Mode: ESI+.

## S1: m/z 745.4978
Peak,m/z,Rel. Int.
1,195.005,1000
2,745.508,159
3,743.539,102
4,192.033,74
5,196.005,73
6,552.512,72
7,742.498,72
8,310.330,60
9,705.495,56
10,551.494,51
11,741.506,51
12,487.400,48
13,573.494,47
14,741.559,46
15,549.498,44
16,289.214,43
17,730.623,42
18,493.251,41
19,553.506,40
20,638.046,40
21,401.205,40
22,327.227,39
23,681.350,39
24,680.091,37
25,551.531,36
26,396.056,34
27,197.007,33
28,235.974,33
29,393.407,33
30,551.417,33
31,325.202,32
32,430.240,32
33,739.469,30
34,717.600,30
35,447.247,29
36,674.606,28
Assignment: Ion C38H75NaO10P+, likely [M+Na]+ of C38H75O10P; structure open. Likely class: Glycerophospholipids. (p = 0.90). RT = 12.0 min

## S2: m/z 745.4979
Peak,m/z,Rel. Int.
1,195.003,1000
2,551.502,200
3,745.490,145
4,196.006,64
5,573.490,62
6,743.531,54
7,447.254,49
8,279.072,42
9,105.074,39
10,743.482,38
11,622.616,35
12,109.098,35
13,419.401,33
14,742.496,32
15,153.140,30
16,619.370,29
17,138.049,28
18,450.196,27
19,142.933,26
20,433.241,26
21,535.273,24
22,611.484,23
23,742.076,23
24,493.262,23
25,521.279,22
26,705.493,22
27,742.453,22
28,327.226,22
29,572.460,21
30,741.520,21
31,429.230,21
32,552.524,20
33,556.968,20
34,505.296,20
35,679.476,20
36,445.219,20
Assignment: Tentative composition C38H75NaO10P+. RT = 12.1 min.
Assigned peaks: m/z 195.003 C3H9NaO6P+ | m/z 573.490 C37H65O4+ | m/z 745.490 C38H75NaO10P+ precursor

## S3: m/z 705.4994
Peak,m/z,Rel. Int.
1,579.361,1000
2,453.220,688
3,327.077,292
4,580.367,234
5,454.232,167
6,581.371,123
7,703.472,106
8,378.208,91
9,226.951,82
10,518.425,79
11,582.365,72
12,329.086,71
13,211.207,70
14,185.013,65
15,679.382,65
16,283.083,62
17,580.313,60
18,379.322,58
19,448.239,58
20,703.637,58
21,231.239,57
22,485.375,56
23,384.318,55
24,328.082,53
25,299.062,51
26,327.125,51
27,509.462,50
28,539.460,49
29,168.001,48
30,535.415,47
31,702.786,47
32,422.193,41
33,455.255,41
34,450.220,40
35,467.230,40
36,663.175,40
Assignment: Tentative composition C45H70O4P+. (p = 0.54). RT = 12.1 min.
Assigned peaks: m/z 211.207 C14H27O+ | m/z 327.077 C18H16O4P+ | m/z 453.220 C27H34O4P+ | m/z 579.361 C36H52O4P+ | m/z 581.371 C36H54O4P+
Possible structures for C45H69O4P [M+H]+ (probability): tris(2-nonylphenyl) phosphate, CCCCCCCCCc1ccccc1OP(=O)(Oc1ccccc1CCCCCCCCC)Oc1ccccc1CCCCCCCCC: 0.19 | other: 0.81

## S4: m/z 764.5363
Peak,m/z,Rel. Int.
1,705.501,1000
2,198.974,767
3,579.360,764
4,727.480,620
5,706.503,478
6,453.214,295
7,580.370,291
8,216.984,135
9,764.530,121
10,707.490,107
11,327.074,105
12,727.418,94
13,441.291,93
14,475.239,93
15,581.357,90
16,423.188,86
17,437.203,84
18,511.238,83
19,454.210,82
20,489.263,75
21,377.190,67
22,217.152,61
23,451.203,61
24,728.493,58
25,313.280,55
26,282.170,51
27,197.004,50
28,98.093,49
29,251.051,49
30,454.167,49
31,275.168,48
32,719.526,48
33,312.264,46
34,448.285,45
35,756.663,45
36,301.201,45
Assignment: Tentative composition C40H79NO10P+. This ion alone may not settle the call. (p = 0.66). RT = 12.1 min.
Assigned peaks: m/z 251.051 C5H16O9P+ | m/z 282.170 C15H24NO4+ | m/z 301.201 C16H29O5+ | m/z 448.285 C22H43NO6P+ | m/z 579.360 C29H56O9P+ | m/z 705.501 C38H74O9P+ loss of C2H5NO | m/z 707.490 C37H72O10P+ loss of C3H7N | m/z 719.526 C39H76O9P+ loss of CH3NO

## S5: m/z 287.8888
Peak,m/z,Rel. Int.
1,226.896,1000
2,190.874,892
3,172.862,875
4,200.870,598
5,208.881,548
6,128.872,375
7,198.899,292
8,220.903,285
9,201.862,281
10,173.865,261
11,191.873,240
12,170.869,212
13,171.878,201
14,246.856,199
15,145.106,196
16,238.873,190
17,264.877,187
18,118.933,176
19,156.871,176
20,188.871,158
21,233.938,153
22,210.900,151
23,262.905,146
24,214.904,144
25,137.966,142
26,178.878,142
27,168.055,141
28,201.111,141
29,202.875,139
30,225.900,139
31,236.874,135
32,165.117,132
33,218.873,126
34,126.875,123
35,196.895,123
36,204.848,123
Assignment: Tentative composition C4H5Cl2KNO5S+. RT = 12.5 min

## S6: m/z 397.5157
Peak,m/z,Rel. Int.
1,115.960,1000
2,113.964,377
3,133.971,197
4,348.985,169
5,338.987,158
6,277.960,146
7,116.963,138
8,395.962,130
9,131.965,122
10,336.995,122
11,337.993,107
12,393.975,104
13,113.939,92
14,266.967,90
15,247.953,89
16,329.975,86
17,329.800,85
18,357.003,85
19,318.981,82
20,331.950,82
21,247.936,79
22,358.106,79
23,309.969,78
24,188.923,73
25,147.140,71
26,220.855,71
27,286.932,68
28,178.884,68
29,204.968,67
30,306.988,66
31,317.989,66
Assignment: Likely inorganic or metal-containing ion. A better scan would help confirm this. (p = 0.59). RT = 12.8 min

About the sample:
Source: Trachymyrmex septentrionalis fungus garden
MS platform: maXis
Method: C18 UHPLC, maXis Q-TOF ESI
Extract: DCM:MeOH 2:1
Material: fungus garden
Data set: 20180213 NSF FGA metadata MassIVE
Repository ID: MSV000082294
